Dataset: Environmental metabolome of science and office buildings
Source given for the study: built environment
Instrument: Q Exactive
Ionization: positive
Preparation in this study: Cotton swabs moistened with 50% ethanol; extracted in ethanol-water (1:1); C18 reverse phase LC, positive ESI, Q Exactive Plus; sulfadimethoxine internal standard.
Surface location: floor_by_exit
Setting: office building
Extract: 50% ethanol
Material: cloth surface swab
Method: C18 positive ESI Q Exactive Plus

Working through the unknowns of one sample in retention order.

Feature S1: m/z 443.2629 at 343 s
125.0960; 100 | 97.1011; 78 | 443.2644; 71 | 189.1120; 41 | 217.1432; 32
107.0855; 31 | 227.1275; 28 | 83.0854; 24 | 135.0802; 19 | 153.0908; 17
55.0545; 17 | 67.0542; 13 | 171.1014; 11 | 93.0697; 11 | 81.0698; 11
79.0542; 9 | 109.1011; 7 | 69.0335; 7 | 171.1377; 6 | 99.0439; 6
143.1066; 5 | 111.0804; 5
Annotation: Main product ions: 217.1432 C11H21O4+, 189.1120 C9H17O4+, 125.0960 C8H13O+, 97.1011 C7H13+. Best ion formula, uncertain: C23H39O8+.

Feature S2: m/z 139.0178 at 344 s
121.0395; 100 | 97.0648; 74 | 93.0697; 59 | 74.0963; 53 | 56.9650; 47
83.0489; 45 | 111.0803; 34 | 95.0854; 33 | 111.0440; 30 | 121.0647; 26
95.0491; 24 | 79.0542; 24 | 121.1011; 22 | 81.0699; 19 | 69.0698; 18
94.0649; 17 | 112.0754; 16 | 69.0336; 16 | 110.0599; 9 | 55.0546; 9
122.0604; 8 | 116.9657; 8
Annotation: Low-mass fragments fit 55.0546 C4H7+.

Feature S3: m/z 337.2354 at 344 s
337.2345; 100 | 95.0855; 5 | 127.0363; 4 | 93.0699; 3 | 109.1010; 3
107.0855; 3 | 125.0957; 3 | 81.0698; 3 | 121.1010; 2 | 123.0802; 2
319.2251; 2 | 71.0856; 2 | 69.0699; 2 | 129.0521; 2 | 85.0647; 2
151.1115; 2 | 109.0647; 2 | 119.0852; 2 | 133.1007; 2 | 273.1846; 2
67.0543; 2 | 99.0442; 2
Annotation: Mass differences fit H2O to 319.2251. Fragments: 127.0363 C4H8NaO3+, 109.1010 C8H13+, 95.0855 C7H11+, 93.0699 C7H9+. Tentatively the lipid FA 18:1;O2 (C18H34O4, [M+Na]+).

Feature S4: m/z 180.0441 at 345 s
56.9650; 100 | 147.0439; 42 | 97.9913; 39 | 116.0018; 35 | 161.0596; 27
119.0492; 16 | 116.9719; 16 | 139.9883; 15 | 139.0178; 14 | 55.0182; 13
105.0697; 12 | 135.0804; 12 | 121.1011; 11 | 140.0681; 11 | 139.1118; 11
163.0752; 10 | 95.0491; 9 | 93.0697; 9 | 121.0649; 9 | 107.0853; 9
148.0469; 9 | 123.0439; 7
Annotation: Low-mass fragments fit 105.0697 C8H9+, 55.0182 C3H3O+.

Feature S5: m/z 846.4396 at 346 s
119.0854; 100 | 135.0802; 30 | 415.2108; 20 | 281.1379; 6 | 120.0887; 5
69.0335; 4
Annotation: Low-mass fragments fit 135.0802 C9H11O+, 119.0854 C9H11+.

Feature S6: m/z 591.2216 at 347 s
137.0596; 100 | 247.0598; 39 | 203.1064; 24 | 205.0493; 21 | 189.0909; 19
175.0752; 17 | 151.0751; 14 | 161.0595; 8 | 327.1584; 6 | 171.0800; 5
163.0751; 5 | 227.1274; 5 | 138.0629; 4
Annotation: Ranked ion formulas (unconfirmed): C33H35O10+ (97% of fragment height). The first would be C33H34O10 as [M+H]+. If C33H35O10+: fragments: 247.0598 C13H11O5+, 137.0596 C8H9O2+.

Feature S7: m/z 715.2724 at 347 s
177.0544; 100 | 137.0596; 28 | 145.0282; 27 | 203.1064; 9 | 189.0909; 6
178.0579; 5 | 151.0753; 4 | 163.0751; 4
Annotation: Main product ions: 203.1064 C13H15O2+, 189.0909 C12H13O2+, 177.0544 C10H9O3+, 151.0753 C9H11O2+, 145.0282 C9H5O2+, 137.0596 C8H9O2+. Best ion formula, uncertain: C40H43O12+.

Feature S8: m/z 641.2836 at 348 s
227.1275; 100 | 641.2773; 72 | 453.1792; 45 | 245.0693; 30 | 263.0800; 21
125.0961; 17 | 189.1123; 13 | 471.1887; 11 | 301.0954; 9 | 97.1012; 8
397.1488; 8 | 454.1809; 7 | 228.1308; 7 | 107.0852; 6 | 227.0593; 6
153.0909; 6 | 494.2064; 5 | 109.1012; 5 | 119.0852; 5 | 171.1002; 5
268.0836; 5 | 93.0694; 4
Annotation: Low-mass fragments fit 125.0961 C8H13O+, 107.0852 C8H11+, 97.1012 C7H13+.

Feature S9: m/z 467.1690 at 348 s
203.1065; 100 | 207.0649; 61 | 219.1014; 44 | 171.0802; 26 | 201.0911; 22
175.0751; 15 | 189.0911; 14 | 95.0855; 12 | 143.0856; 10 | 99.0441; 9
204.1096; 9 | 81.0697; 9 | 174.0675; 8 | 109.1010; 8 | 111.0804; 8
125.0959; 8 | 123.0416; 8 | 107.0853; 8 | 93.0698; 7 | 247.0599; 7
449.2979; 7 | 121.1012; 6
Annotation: Ranked ion formulas (unconfirmed): C26H27O8+ (93% of fragment height). If C26H27O8+: fragments: 219.1014 C13H15O3+, 207.0649 C11H11O4+, 203.1065 C13H15O2+, 171.0802 C12H11O+.

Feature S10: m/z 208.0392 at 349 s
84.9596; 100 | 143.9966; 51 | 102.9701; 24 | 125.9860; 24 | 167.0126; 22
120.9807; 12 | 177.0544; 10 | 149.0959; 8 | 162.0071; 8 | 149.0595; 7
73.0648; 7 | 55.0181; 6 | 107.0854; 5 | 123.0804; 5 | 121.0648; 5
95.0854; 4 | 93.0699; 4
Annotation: Likely inorganic or metal-containing ion.

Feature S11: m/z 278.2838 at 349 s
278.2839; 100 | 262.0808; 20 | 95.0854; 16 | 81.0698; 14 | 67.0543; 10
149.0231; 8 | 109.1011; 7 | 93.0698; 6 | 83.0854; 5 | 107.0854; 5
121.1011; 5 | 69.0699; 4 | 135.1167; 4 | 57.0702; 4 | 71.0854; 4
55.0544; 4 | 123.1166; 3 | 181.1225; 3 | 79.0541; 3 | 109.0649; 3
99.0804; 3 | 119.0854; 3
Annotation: Peaks explained: 109.1011 C8H13+, 95.0854 C7H11+, 81.0698 C6H9+, 67.0543 C5H7+. C19H36N+; most likely C19H35N as [M+H]+. No structure assigned.
Chance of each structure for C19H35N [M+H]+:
277D 2,5-Pyrrolidine trans, C=CCCCCCCCC1CCC(CCCCC=C)N1: 15%
something else: 85%

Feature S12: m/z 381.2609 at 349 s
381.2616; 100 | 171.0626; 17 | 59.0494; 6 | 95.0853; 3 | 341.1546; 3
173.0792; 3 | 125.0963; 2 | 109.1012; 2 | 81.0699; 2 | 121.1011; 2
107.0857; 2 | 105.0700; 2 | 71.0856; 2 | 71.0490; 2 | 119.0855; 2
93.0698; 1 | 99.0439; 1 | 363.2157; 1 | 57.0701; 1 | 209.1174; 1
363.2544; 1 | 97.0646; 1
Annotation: Best ion formula, uncertain: C20H38NaO5+.

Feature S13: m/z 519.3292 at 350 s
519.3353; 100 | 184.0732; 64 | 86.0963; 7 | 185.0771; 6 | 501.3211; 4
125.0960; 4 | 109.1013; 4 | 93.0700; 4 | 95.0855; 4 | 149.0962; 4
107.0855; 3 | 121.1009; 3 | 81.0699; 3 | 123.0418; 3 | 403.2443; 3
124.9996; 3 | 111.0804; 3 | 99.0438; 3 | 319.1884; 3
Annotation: Low-mass fragments fit 125.0960 C8H13O+, 109.1013 C8H13+, 86.0963 C5H12N+.

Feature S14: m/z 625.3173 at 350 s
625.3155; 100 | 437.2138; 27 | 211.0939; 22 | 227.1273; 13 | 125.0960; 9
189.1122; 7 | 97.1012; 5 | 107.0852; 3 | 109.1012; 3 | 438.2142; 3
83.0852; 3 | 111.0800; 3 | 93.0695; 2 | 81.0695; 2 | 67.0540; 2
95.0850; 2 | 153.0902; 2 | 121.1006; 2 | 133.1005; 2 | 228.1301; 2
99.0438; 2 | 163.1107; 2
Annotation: Fragments: 437.2138 C21H34NaO8+, 227.1273 C12H19O4+, 211.0939 C9H16NaO4+, 189.1122 C9H17O4+, 125.0960 C8H13O+, 97.1012 C7H13+. Best ion formula, uncertain: C30H50NaO12+.

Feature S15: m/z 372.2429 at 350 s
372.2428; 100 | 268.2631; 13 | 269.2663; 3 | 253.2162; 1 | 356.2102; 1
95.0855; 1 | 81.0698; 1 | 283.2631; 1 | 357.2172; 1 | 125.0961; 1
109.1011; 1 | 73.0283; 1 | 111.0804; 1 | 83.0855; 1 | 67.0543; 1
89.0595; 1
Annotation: Low-mass fragments fit 125.0961 C8H13O+, 95.0855 C7H11+, 81.0698 C6H9+.

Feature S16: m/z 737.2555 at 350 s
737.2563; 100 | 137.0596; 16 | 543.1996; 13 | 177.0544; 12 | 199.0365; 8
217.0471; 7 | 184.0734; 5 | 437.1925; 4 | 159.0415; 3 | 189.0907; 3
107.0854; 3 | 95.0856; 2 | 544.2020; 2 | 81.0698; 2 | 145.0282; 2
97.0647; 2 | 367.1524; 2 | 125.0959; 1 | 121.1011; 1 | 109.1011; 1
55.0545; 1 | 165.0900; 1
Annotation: Low-mass fragments fit 137.0596 C8H9O2+, 107.0854 C8H11+, 95.0856 C7H11+. Ranked ion formulas (unconfirmed): C40H42NaO12+ (100% of fragment height).

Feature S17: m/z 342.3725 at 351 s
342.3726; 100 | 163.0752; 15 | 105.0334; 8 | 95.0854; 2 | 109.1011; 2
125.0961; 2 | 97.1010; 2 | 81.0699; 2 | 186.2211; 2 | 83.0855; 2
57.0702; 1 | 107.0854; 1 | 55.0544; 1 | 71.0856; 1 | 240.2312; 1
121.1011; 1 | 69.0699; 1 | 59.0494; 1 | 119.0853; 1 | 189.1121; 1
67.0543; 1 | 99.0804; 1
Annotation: Fragments: 109.1011 C8H13+, 97.1010 C7H13+, 95.0854 C7H11+. Best ion formula, uncertain: C22H48NO+.

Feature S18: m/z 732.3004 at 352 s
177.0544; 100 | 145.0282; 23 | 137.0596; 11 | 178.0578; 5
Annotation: Assigned ions: 177.0544 C10H9O3+, 145.0282 C9H5O2+. Tentatively COc1cc(C=CC(=O)OCC(Cc2ccc(O)c(OC)c2)C(COC(=O)C=Cc2ccc(O)c(OC)c2)Cc2ccc(O)c(OC)c2)ccc1O (C40H42O12, [M+NH4]+).
Chance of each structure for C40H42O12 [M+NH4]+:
COc1cc(C=CC(=O)OCC(Cc2ccc(O)c(OC)c2)C(COC(=O)C=Cc2ccc(O)c(OC)c2)Cc2ccc(O)c(OC)c2)ccc1O: 64%
COc1ccc(C=CC(=O)OCC(Cc2ccc(O)c(OC)c2)C(COC(=O)C=Cc2ccc(O)c(OC)c2)Cc2ccc(O)c(OC)c2)cc1O: 7%
something else: 29%

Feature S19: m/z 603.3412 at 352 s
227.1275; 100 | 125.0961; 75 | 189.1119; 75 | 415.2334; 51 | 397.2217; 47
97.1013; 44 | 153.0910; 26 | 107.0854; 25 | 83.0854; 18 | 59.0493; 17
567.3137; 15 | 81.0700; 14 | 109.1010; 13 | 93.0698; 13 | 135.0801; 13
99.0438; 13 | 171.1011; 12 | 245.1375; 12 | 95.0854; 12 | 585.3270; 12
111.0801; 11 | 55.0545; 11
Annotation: Low-mass fragments fit 153.0910 C9H13O2+, 125.0961 C8H13O+, 97.1013 C7H13+.

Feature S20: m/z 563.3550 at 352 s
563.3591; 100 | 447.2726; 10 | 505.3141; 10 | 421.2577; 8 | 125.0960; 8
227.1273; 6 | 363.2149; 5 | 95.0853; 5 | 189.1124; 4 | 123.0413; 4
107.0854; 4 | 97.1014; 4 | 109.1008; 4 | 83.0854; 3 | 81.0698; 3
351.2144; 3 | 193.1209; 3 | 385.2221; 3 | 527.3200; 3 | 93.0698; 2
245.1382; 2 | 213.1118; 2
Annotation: Low-mass fragments fit 125.0960 C8H13O+, 107.0854 C8H11+, 95.0853 C7H11+. Ranked ion formulas (unconfirmed): C30H52NaO8+ (92% of fragment height).

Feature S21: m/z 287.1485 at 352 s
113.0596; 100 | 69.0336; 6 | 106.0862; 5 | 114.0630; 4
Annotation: Fragments: 113.0596 C6H9O2+, 69.0336 C4H5O+. Tentatively C=C(C)C(=O)OCCOCCOCCOC(=O)C(=C)C or a related isomer (C14H22O6, [M+H]+).
Chance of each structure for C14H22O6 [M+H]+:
C=C(C)C(=O)OCCOCCOCCOC(=O)C(=C)C: 39%
something else: 61%

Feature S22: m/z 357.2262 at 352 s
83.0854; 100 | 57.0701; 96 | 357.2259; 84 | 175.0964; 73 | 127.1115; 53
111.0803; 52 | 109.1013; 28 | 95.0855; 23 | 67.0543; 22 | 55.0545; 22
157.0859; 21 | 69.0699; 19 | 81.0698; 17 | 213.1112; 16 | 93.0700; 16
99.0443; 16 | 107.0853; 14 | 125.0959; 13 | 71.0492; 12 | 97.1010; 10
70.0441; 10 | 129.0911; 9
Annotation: Main product ions: 83.0854 C6H11+, 57.0701 C4H9+. Best ion formula, uncertain: C19H33O6+.
